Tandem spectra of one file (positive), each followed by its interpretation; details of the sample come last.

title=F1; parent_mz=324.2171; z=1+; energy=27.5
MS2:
57.071 | 236 C4H9+; 59.050 | 134 C3H7O+; 80.949 | 176; 89.060 | 99; 97.009 | 188; 101.097 | 81 C6H13O+;
149.024 | 999 C8H5O3+; 175.872 | 74; 223.190 | 90; 278.986 | 88; 306.126 | 76
Assignment: Likely formula C18H26O4 ([M+NH4]+, ion C18H30NO4+). Likely class: Benzene and substituted derivatives. Confidence 0.81. Retention time: 2.4 min.

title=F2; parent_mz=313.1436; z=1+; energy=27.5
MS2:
91.055 | 999 C7H7+; 149.024 | 309 C8H5O3+; 159.021 | 60; 191.070 | 36; 209.081 | 55 C11H13O4+; 215.083 | 52
Assignment: [M+H]+ of C19H20O4; probably Benzyl butyl phthalate, CCCCOC(=O)c1ccccc1C(=O)OCc1ccccc1 or a near isomer. Likely class: Benzene and substituted derivatives. Confidence 0.83. Retention time: 2.4 min.
Candidates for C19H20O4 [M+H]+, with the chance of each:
  Benzyl butyl phthalate, CCCCOC(=O)c1ccccc1C(=O)OCc1ccccc1 (0.83)
  none of these (0.17)

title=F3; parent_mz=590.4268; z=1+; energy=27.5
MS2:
57.071 | 173 C4H9+; 71.086 | 398 C5H11+; 85.102 | 209 C6H13+; 87.045 | 142 C4H7O2+; 89.060 | 874; 97.007 | 321;
121.065 | 235 C8H9O+; 133.086 | 999; 147.081 | 124 C10H11O+; 149.117 | 185 C7H17O3+; 165.091 | 249 C10H13O2+; 209.118 | 127 C12H17O3+;
247.206 | 310 C17H27O+; 291.232 | 479 C19H31O2+
Assignment: Tentatively CCCCCCCCCc1ccc(OCCOCCOCCOCCOCCOCCOCCOCCO)cc1 or a related isomer (C31H56O9, [M+NH4]+). Likely class: Phenol ethers. Confidence 0.53. Retention time: 2.4 min.
Candidates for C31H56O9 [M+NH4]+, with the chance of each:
  CCCCCCCCCc1ccc(OCCOCCOCCOCCOCCOCCOCCOCCO)cc1 (0.42)
  CCCCCCC(C)(C)c1ccc(OCCOCCOCCOCCOCCOCCOCCOCCO)cc1 (0.07)
  CCC(C)CCC(CC)c1ccc(OCCOCCOCCOCCOCCOCCOCCOCCO)cc1 (0.03)
  none of these (0.48)

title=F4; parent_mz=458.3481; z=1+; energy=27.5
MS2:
65.881 | 775; 71.086 | 652 C5H11+; 80.949 | 163; 85.102 | 284 C6H13+; 89.060 | 999; 97.008 | 268;
121.065 | 539 C8H9O+; 133.086 | 849; 149.118 | 160 C7H17O3+; 165.091 | 736 C10H13O2+; 177.112 | 230; 209.118 | 290 C12H17O3+;
291.232 | 416; 315.181 | 496 C16H27O6+
Assignment: Tentatively CCCCCCCCCc1ccc(OCCOCCOCCOCCOCCO)cc1 or a related isomer (C25H44O6, [M+NH4]+). Confidence 0.51. Retention time: 2.4 min.
Candidates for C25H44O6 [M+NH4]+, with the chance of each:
  CCCCCCCCCc1ccc(OCCOCCOCCOCCOCCO)cc1 (0.17)
  CCCCCCC(C)(C)c1ccc(OCCOCCOCCOCCOCCO)cc1 (0.13)
  none of these (0.70)

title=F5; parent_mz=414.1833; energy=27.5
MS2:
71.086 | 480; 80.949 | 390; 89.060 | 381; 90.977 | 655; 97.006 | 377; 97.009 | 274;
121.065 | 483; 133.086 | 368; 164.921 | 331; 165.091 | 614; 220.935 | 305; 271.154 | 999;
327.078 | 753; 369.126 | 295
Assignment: Mass differences fit C2H7N to 369.126. Fragments with one fitting formula: 165.091 C10H13O2+, 133.086 C6H13O3+, 121.065 C8H9O+, 89.060 C4H9O2+. Commonly read as 133.086 (polyethylene glycol unit), 89.060 (polyethylene glycol unit), though other structures fit. No formula scored well. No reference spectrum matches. Retention time: 2.4 min.

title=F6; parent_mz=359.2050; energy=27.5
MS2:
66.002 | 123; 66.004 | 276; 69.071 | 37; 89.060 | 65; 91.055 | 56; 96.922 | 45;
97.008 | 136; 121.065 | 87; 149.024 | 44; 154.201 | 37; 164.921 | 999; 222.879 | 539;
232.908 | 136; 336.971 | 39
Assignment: Composition C21H28NO4+; not identified further. The selected precursor is its M+1 isotope peak. Retention time: 2.4 min.

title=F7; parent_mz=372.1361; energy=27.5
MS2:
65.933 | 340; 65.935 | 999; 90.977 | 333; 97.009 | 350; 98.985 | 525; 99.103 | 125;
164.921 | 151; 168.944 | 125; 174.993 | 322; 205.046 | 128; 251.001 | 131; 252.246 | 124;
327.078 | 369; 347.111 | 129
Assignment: Mass differences fit C2H7N to 327.078. No formula scored well. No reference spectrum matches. The spectrum may be mixed. Retention time: 2.5 min.

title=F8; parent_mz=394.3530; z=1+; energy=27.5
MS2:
80.948 | 217; 85.102 | 92 C6H13+; 89.060 | 773; 90.977 | 100; 97.007 | 320; 107.071 | 195 C4H11O3+;
133.086 | 577; 151.097 | 103 C6H15O4+; 163.097 | 265 C7H15O4+; 177.113 | 149; 195.123 | 999 C8H19O5+; 227.201 | 171;
377.261 | 93; 394.352 | 106 C21H48NO5+ (precursor)
Assignment: Likely formula C21H44O5 ([M+NH4]+, ion C21H48NO5+). Likely class: Organooxygen compounds. Confidence 0.88. Retention time: 2.5 min.
Candidates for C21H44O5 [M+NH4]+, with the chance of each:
  2-[2-[2-(2-tridecoxyethoxy)ethoxy]ethoxy]ethanol, CCCCCCCCCCCCCOCCOCCOCCOCCO (0.23)
  CCCCCCCCCCCC(C)OCCOCCOCCOCCO (in silico) (0.04)
  none of these (0.73)

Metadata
Species: Homo sapiens
Instrument: Thermo Q Exactive Orbitrap
Sample: treatment: adipogenic differentiation cocktail; extract: ACN phase; time: day 0; method: ACN phase; reversed phase C18; positive mode; strain: TERT-hWA; material: Adipocyte spheroids
Title: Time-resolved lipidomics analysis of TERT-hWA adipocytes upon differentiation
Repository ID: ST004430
